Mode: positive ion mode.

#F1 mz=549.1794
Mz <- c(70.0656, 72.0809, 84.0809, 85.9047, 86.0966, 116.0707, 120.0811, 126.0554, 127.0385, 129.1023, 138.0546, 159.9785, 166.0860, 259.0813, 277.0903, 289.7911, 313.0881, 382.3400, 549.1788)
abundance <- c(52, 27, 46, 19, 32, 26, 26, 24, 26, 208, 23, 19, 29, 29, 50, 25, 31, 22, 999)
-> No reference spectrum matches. Formula: undetermined. Fragments with one fitting formula: 126.0554 C6H8NO2+, 120.0811 C8H10N+, 116.0707 C5H10NO2+, 86.0966 C5H12N+, 84.0809 C5H10N+, 72.0809 C4H10N+, 70.0656 C4H8N+. Elutes at 0.5 min.

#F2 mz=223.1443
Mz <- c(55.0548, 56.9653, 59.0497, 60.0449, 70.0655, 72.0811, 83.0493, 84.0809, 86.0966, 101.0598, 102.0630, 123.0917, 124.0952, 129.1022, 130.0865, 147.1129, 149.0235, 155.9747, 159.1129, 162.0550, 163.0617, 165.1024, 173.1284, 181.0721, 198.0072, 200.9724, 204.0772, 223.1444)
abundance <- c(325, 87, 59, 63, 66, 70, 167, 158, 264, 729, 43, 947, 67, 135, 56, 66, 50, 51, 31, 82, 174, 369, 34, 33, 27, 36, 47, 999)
assignment <- c("C4H7+ (C8H12N2O2 lost)", NA, "C3H7O+ (C9H12N2O lost)", "C2H6NO+ (C10H13NO lost)", "C4H8N+ (C8H11NO2 lost)", "C4H10N+ (C8H9NO2 lost)", "C5H7O+ (C7H12N2O lost)", "C5H10N+ (C7H9NO2 lost)", "C5H12N+ (C7H7NO2 lost)", "C5H9O2+ (C7H10N2 lost)", NA, "C7H11N2+ (C5H8O2 lost)", NA, "C6H13N2O+ (C6H6O lost)", "C6H12NO2+ (C6H7N lost)", "C6H15N2O2+ (C6H4 lost)", NA, NA, NA, NA, NA, "C9H13N2O+ (C3H6O lost)", NA, NA, NA, NA, NA, "C12H19N2O2+ precursor")
-> Best ion formula, uncertain: C12H19N2O2+. Elutes at 0.5 min.

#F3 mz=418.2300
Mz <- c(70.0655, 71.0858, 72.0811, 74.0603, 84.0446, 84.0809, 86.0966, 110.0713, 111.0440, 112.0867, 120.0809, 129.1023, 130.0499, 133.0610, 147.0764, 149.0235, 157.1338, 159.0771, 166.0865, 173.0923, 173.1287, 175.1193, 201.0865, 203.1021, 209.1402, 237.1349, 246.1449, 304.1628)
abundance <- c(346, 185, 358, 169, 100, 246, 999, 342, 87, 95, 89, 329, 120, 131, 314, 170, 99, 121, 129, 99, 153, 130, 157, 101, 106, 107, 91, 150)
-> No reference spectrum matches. Tentative formulas, best first: C17H32N5O7+, score 0.35. Fragments with one fitting formula: 173.0923 C7H13N2O3+, 147.0764 C5H11N2O3+, 130.0499 C5H8NO3+, 120.0809 C8H10N+, 112.0867 C5H10N3+, 110.0713 C5H8N3+, 86.0966 C5H12N+, 84.0809 C5H10N+, 84.0446 C4H6NO+, 74.0603 C3H8NO+, 72.0811 C4H10N+, 71.0858 C5H11+, 70.0655 C4H8N+. Elutes at 0.5 min.

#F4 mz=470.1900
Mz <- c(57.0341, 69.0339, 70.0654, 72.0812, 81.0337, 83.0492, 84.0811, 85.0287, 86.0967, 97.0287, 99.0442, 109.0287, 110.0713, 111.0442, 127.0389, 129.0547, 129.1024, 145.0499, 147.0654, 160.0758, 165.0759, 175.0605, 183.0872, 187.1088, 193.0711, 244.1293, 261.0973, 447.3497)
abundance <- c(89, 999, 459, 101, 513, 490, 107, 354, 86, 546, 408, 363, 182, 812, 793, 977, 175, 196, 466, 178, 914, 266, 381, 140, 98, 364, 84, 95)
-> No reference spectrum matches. Formula: undetermined. Fragments with one fitting formula: 109.0287 C6H5O2+, 97.0287 C5H5O2+, 86.0967 C5H12N+, 85.0287 C4H5O2+, 84.0811 C5H10N+, 81.0337 C5H5O+, 72.0812 C4H10N+, 70.0654 C4H8N+, 69.0339 C4H5O+, 57.0341 C3H5O+. Elutes at 0.5 min.

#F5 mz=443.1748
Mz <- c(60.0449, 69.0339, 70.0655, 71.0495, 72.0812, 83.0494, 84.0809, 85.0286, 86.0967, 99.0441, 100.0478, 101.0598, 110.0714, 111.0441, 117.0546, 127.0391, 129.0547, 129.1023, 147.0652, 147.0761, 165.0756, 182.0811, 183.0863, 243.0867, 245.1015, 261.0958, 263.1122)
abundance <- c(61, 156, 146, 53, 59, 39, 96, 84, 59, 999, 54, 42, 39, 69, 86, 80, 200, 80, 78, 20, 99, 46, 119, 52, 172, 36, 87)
assignment <- c("C2H6NO+", "C4H5O+", "C4H8N+", "C4H7O+", "C4H10N+", NA, "C5H10N+", "C4H5O2+", "C5H12N+", "C5H7O2+", NA, "C5H9O2+", NA, "C6H7O2+", "C5H9O3+", "C6H7O3+", "C6H9O3+", "C6H13N2O+", "C6H11O4+", NA, "C6H13O5+", "C9H12NO3+", "C6H15O6+", NA, "C11H17O6+ (C7H10N4O3 lost)", NA, "C11H19O7+ (C7H8N4O2 lost)")
-> Likely formula C18H26N4O9 ([M+H]+, ion C18H27N4O9+). A better scan would help confirm this. Elutes at 0.5 min.
Possible structures for C18H26N4O9 [M+H]+ (probability): 15% NC(CO)C(=O)NC(CO)C(=O)NC(CO)C(=O)NC(Cc1ccc(O)cc1)C(=O)O (in silico) | 85% something else

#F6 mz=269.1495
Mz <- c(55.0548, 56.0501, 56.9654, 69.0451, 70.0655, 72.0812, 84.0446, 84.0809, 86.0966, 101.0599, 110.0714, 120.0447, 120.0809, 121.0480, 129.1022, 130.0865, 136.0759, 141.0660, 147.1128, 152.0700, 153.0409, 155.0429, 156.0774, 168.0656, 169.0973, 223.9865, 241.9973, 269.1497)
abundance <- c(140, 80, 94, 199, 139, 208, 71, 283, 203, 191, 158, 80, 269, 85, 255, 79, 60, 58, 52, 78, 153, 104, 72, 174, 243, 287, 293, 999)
assignment <- c("C4H7+", "C3H6N+", NA, "C3H5N2+", "C4H8N+ (C9H13NO4 lost)", "C4H10N+ (C9H11NO4 lost)", "C4H6NO+ (C9H15NO3 lost)", "C5H10N+ (C8H11NO4 lost)", "C5H12N+ (C8H9NO4 lost)", "C5H9O2+ (C8H12N2O2 lost)", NA, "C7H6NO+ (C6H15NO3 lost)", "C8H10N+ (C5H11NO4 lost)", NA, "C6H13N2O+ (C7H8O3 lost)", "C6H12NO2+ (C7H9NO2 lost)", "C8H10NO+ (C5H11NO3 lost)", "C6H9N2O2+ (C7H12O2 lost)", "C6H15N2O2+ (C7H6O2 lost)", "C8H10NO2+ (C5H11NO2 lost)", NA, NA, NA, "C8H10NO3+ (C5H11NO lost)", "C8H13N2O2+ (C5H8O2 lost)", NA, NA, "C13H21N2O4+ precursor")
-> Best ion formula, uncertain: C13H21N2O4+. This ion alone may not settle the call. Elutes at 0.6 min.

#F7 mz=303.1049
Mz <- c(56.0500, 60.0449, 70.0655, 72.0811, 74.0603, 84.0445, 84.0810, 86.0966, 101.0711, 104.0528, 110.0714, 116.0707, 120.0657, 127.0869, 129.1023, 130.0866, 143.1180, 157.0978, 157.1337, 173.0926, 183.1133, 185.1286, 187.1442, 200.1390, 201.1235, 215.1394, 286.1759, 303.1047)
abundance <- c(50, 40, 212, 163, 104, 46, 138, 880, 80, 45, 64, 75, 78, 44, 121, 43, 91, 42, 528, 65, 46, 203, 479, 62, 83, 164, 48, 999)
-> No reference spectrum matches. Formula: undetermined. Fragments with one fitting formula: 120.0657 C4H10NO3+, 116.0707 C5H10NO2+, 101.0711 C4H9N2O+, 86.0966 C5H12N+, 84.0810 C5H10N+, 84.0445 C4H6NO+, 74.0603 C3H8NO+, 72.0811 C4H10N+, 70.0655 C4H8N+, 56.0500 C3H6N+. Elutes at 0.6 min.

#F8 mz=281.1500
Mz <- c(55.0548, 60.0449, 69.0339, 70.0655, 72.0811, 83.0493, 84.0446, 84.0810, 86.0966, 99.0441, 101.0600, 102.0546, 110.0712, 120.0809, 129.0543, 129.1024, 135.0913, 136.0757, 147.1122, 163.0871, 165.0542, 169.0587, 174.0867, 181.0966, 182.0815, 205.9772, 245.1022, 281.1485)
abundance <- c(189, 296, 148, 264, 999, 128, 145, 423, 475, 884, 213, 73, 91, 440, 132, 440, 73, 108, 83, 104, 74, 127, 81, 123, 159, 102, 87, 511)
assignment <- c("C4H7+", "C2H6NO+", "C4H5O+", "C4H8N+", "C4H10N+", "C5H7O+ (C9H14N2O3 lost)", "C4H6NO+ (C10H15NO3 lost)", "C5H10N+ (C9H11NO4 lost)", "C5H12N+ (C9H9NO4 lost)", "C5H7O2+ (C9H14N2O2 lost)", "C5H9O2+ (C9H12N2O2 lost)", "C4H8NO2+ (C10H13NO2 lost)", NA, "C8H10N+ (C6H11NO4 lost)", "C6H9O3+ (C8H12N2O lost)", "C6H13N2O+ (C8H8O3 lost)", "C8H11N2+ (C6H10O4 lost)", "C8H10NO+ (C6H11NO3 lost)", "C6H15N2O2+ (C8H6O2 lost)", "C9H11N2O+ (C5H10O3 lost)", "C9H9O3+ (C5H12N2O lost)", NA, NA, "C9H13N2O2+ (C5H8O2 lost)", "C9H12NO3+ (C5H9NO lost)", NA, NA, "C14H21N2O4+ precursor")
-> Likely Val-Tyr, CC(C)C(N)C(=O)NC(Cc1ccc(O)cc1)C(=O)O or a close isomer (C14H20N2O4, [M+H]+). Elutes at 0.6 min.
Possible structures for C14H20N2O4 [M+H]+ (probability): 37% Val-Tyr, CC(C)C(N)C(=O)NC(Cc1ccc(O)cc1)C(=O)O | 63% something else

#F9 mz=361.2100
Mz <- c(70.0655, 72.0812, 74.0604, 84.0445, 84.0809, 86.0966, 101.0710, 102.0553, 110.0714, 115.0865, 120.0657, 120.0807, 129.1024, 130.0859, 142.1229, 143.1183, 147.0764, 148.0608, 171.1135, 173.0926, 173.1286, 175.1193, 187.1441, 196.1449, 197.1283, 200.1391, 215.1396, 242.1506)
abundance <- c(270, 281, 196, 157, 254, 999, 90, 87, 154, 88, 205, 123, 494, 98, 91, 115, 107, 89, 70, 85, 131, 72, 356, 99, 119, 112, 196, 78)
assignment <- c("C4H8N+", "C4H10N+", "C3H8NO+", "C4H6NO+", "C5H10N+", "C5H12N+", "C4H9N2O+", "C4H8NO2+", "C5H8N3+", "C5H11N2O+", "C4H10NO3+", "C8H10N+", "C6H13N2O+", "C6H12NO2+", "C8H16NO+", "C7H15N2O+", "C5H11N2O3+", "C5H10NO4+", "C8H15N2O2+ (C7H14N2O4 lost)", "C7H13N2O3+ (C8H16N2O3 lost)", "C8H17N2O2+ (C7H12N2O4 lost)", "C6H15N4O2+ (C9H14O4 lost)", "C9H19N2O2+ (C6H10N2O4 lost)", "C10H18N3O+ (C5H11NO5 lost)", "C10H17N2O2+ (C5H12N2O4 lost)", "C9H18N3O2+ (C6H11NO4 lost)", "C10H19N2O3+ (C5H10N2O3 lost)", "C11H20N3O3+ (C4H9NO3 lost)")
-> Tentatively Leu-Gln-Thr, CC(C)CC(N)C(=O)NC(CCC(N)=O)C(=O)NC(C(=O)O)C(C)O or a related isomer (C15H28N4O6, [M+H]+). Elutes at 0.5 min.
Possible structures for C15H28N4O6 [M+H]+ (probability): 33% Leu-Gln-Thr, CC(C)CC(N)C(=O)NC(CCC(N)=O)C(=O)NC(C(=O)O)C(C)O | 5% Leu-Thr-Gln, CC(C)CC(N)C(=O)NC(C(=O)NC(CCC(N)=O)C(=O)O)C(C)O | 5% Ile-Gln-Thr, CCC(C)C(N)C(=O)NC(CCC(N)=O)C(=O)NC(C(=O)O)C(C)O | 57% something else

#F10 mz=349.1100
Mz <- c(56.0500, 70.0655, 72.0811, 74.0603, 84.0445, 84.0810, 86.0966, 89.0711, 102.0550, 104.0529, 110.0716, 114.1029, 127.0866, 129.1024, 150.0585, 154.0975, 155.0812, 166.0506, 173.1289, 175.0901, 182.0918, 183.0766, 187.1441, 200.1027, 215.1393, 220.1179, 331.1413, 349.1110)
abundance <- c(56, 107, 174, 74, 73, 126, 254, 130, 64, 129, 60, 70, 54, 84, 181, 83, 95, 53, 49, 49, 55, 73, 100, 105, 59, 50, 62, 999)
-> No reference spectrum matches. Formula: undetermined. Fragments with one fitting formula: 154.0975 C7H12N3O+, 102.0550 C4H8NO2+, 89.0711 C3H9N2O+, 86.0966 C5H12N+, 84.0810 C5H10N+, 84.0445 C4H6NO+, 74.0603 C3H8NO+, 72.0811 C4H10N+, 70.0655 C4H8N+, 56.0500 C3H6N+. Elutes at 0.5 min.

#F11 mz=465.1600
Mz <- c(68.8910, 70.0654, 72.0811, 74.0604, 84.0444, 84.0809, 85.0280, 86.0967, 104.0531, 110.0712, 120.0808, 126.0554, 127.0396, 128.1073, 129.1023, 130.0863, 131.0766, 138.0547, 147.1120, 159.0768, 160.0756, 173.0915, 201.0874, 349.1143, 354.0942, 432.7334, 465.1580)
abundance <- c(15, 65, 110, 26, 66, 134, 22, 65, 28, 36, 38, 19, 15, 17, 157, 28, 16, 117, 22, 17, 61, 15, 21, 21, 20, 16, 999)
assignment <- c(NA, "C4H8N+", "C4H10N+", "C3H8NO+", "C4H6NO+", "C5H10N+", "C4H5O2+", "C5H12N+", NA, "C5H8N3+", "C8H10N+", "C6H8NO2+", "C6H7O3+", "C7H14NO+", "C6H13N2O+", "C6H12NO2+", NA, "C7H8NO2+", "C6H15N2O2+", "C6H11N2O3+", "C10H10NO+", "C7H13N2O3+", "C8H13N2O4+", "C15H17N4O6+ (C3H9NaO3 lost)", NA, NA, "C18H26N4NaO9+ precursor")
-> Likely formula C18H26N4O9 ([M+Na]+, ion C18H26N4NaO9+). This ion alone may not settle the call. Elutes at 0.5 min.

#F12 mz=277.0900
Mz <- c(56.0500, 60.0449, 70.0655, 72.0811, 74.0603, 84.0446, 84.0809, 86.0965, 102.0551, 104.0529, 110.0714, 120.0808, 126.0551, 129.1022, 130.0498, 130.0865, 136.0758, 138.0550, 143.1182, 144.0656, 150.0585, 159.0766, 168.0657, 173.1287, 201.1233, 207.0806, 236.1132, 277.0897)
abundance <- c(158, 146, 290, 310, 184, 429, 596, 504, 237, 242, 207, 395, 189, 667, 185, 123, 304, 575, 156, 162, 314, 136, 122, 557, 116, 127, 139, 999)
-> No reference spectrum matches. Formula: undetermined. Fragments with one fitting formula: 159.0766 C6H11N2O3+, 144.0656 C6H10NO3+, 130.0498 C5H8NO3+, 102.0551 C4H8NO2+, 86.0965 C5H12N+, 84.0809 C5H10N+, 84.0446 C4H6NO+, 74.0603 C3H8NO+, 72.0811 C4H10N+, 70.0655 C4H8N+, 60.0449 C2H6NO+, 56.0500 C3H6N+. Elutes at 0.5 min.

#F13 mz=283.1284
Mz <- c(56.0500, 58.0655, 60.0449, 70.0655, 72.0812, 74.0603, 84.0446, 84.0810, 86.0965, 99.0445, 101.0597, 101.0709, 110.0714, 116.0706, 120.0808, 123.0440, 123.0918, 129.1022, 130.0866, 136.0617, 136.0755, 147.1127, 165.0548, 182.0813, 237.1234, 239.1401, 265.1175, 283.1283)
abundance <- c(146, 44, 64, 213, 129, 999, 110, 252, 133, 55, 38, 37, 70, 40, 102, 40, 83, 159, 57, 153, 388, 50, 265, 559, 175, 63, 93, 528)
assignment <- c("C3H6N+", "C3H8N+", "C2H6NO+", "C4H8N+", "C4H10N+", "C3H8NO+", "C4H6NO+ (C9H13NO4 lost)", "C5H10N+ (C8H9NO5 lost)", "C5H12N+ (C8H7NO5 lost)", "C5H7O2+ (C8H12N2O3 lost)", NA, NA, NA, NA, "C8H10N+ (C5H9NO5 lost)", NA, "C7H11N2+ (C6H8O5 lost)", "C6H13N2O+ (C7H6O4 lost)", "C6H12NO2+ (C7H7NO3 lost)", NA, "C8H10NO+ (C5H9NO4 lost)", "C6H15N2O2+ (C7H4O3 lost)", "C9H9O3+ (C4H10N2O2 lost)", "C9H12NO3+ (C4H7NO2 lost)", "C12H17N2O3+ (CH2O2 lost)", "C12H19N2O3+ (CO2 lost)", "C13H17N2O4+ (H2O lost)", "C13H19N2O5+ precursor")
-> Likely Thr-Tyr, CC(O)C(N)C(=O)NC(Cc1ccc(O)cc1)C(=O)O or a close isomer (C13H18N2O5, [M+H]+). Elutes at 0.5 min.
Possible structures for C13H18N2O5 [M+H]+ (probability): 74% Thr-Tyr, CC(O)C(N)C(=O)NC(Cc1ccc(O)cc1)C(=O)O | 26% something else

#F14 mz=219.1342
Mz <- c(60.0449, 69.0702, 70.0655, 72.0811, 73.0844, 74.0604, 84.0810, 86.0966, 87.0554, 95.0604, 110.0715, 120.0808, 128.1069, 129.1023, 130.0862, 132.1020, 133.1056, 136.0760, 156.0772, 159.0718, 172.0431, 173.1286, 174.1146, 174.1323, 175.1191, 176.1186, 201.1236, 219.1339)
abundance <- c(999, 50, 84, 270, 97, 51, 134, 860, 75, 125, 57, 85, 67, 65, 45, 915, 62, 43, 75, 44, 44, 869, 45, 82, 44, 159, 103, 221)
assignment <- c("C2H6NO+ (C7H13NO3 lost)", "C5H9+ (C4H10N2O4 lost)", "C4H8N+ (C5H11NO4 lost)", "C4H10N+ (C5H9NO4 lost)", NA, "C3H8NO+ (C6H11NO3 lost)", "C5H10N+ (C4H9NO4 lost)", "C5H12N+ (C4H7NO4 lost)", "C3H7N2O+ (C6H12O3 lost)", "C5H7N2+ (C4H12O4 lost)", NA, "C8H10N+ (CH9NO4 lost)", "C7H14NO+ (C2H5NO3 lost)", "C6H13N2O+ (C3H6O3 lost)", "C6H12NO2+ (C3H7NO2 lost)", "C6H14NO2+ (C3H5NO2 lost)", NA, "C8H10NO+ (CH9NO3 lost)", NA, NA, NA, "C8H17N2O2+ (CH2O2 lost)", NA, NA, NA, NA, "C9H17N2O3+ (H2O lost)", "C9H19N2O4+ precursor")
-> Likely formula C9H18N2O4 ([M+H]+, ion C9H19N2O4+). Class: Carboxylic acids and derivatives. Elutes at 0.5 min.
Possible structures for C9H18N2O4 [M+H]+ (probability): 30% Serylleucine, CC(C)CC(NC(=O)C(N)CO)C(=O)O | 13% Ser-Ile, CCC(C)C(NC(=O)C(N)CO)C(=O)O | 57% something else

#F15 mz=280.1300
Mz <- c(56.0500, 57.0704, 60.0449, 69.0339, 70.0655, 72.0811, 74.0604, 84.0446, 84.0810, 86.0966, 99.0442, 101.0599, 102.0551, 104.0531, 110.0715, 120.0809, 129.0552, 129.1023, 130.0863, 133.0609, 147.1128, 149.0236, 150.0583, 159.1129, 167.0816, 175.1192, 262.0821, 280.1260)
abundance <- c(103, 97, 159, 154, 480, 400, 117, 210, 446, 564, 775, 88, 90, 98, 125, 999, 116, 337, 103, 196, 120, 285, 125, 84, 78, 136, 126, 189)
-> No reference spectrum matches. Tentative formulas, best first: C13H18N3O4+, score 0.81; C11H23NO5P+, score 0.16. The first would be C13H17N3O4 as [M+H]+. If C13H18N3O4+: main product ions: 167.0816 C8H11N2O2+, 159.1129 C7H15N2O2+, 149.0236 C8H5O3+, 133.0609 C4H9N2O3+, 130.0863 C6H12NO2+, 129.1023 C6H13N2O+, 129.0552 C6H9O3+, 120.0809 C8H10N+, 110.0715 C5H8N3+, 102.0551 C4H8NO2+, 101.0599 C5H9O2+, 99.0442 C5H7O2+, 86.0966 C5H12N+, 84.0810 C5H10N+, 84.0446 C4H6NO+, 74.0604 C3H8NO+, 72.0811 C4H10N+, 70.0655 C4H8N+, 69.0339 C4H5O+, 60.0449 C2H6NO+, 57.0704 C4H9+, 56.0500 C3H6N+. Elutes at 0.5 min.

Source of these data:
Source: Rattus norvegicus
Instrument: Q Exactive
Run details: material: feces
Dataset: ONR RatStudy
MassIVE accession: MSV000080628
